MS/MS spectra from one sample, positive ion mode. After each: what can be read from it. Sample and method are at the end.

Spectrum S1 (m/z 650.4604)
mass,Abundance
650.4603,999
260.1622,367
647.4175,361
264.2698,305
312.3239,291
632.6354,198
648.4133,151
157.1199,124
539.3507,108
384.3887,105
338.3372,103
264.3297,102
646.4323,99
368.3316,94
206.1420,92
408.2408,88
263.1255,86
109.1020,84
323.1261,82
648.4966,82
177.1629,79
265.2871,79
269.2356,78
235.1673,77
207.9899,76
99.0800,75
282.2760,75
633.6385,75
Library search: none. Formula: undetermined. Low-mass fragments fit 109.1020 C8H13+. Eluted at 9.9 min.

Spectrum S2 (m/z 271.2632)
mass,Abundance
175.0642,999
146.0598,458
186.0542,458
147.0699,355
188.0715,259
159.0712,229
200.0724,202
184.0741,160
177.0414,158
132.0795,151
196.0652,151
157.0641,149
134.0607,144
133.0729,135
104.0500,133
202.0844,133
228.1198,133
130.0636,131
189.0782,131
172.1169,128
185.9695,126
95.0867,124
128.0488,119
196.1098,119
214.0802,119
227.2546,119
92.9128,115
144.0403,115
Tentative composition C17H35O2+. Much of the strong signal is not assigned to this ion. Eluted at 10.0 min.

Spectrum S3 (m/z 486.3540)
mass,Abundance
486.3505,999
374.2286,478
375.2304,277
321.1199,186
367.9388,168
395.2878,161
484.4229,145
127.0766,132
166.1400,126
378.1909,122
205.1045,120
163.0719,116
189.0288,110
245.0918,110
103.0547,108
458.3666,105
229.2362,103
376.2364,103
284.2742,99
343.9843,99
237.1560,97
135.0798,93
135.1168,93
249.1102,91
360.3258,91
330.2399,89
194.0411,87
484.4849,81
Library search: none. Formula: undetermined. Neutral losses: C3H9NO2 to 395.2878. Low-mass fragments fit 135.1168 C10H15+, 127.0766 C7H11O2+, 103.0547 C8H7+. Eluted at 9.9 min.

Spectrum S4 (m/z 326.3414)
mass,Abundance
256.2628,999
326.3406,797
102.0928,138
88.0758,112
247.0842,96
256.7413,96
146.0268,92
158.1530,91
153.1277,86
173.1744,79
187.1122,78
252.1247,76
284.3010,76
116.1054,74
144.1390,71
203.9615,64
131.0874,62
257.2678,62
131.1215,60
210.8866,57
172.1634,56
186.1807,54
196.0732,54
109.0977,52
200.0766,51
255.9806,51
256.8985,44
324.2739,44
Tentatively amylamine-C16:0, CCCCCCCCCCCCCCCC(=O)NCCCCC or a related isomer (C21H43NO, [M+H]+). Likely class: Fatty Acyls. Eluted at 9.6 min.
Ranked candidates for C21H43NO [M+H]+: amylamine-C16:0, CCCCCCCCCCCCCCCC(=O)NCCCCC (21%); N-(3-methylbutyl)hexadecanamide, CCCCCCCCCCCCCCCC(=O)NCCC(C)C (5%); not listed (74%)
Peak assignments: m/z 88.0758 C4H10NO+; m/z 144.1390 C8H18NO+; m/z 153.1277 C10H17O+; m/z 158.1530 C9H20NO+; m/z 256.2628 C16H34NO+ (C5H10 lost); m/z 326.3406 C21H44NO+ precursor

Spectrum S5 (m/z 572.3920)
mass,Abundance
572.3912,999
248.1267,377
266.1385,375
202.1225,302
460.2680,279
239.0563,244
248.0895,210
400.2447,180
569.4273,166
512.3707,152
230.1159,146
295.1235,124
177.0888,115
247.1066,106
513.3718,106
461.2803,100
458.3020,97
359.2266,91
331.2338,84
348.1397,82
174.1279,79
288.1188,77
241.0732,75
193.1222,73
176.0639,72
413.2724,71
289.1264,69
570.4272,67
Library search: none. Ranked ion formulas (unconfirmed): C29H54N3O8+, score 0.10. Neutral losses: C2H4O2 to 512.3707. Low-mass fragments fit 174.1279 C12H16N+. Eluted at 9.9 min.

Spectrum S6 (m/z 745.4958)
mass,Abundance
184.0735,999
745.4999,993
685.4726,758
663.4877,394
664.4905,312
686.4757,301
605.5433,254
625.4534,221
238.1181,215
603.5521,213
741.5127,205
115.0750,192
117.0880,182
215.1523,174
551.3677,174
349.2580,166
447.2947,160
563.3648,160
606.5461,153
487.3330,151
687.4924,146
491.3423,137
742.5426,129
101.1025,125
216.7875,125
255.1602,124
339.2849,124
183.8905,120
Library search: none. Formula: undetermined. Neutral losses: C2H4O2 to 685.4726. Eluted at 9.6 min.

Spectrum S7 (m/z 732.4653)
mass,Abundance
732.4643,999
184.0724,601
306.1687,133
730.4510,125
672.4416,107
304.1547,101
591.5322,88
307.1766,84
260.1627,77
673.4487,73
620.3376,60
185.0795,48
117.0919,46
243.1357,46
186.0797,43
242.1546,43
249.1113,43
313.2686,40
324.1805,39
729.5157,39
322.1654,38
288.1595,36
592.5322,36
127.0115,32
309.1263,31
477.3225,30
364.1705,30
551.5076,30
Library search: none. Formula: undetermined. Neutral losses: C2H4O2 to 672.4416. Low-mass fragments fit 117.0919 C6H13O2+. Eluted at 9.7 min.

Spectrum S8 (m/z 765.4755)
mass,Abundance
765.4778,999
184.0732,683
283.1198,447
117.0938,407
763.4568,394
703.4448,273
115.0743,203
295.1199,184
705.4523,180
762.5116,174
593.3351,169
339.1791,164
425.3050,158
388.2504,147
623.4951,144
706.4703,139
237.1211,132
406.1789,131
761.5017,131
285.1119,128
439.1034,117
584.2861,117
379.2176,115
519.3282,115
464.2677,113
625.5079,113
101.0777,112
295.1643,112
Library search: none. Formula: undetermined. Neutral losses: C2H4O2 to 705.4523. Eluted at 10.0 min.

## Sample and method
Study organism: Homo sapiens
Acquired on: maXis
Preparation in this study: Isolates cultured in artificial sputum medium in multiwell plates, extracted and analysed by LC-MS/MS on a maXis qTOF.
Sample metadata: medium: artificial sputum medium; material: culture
Project: CF Strains ASM Media
Keywords: Cystic Fibrosis, isolates, pathogen
Repository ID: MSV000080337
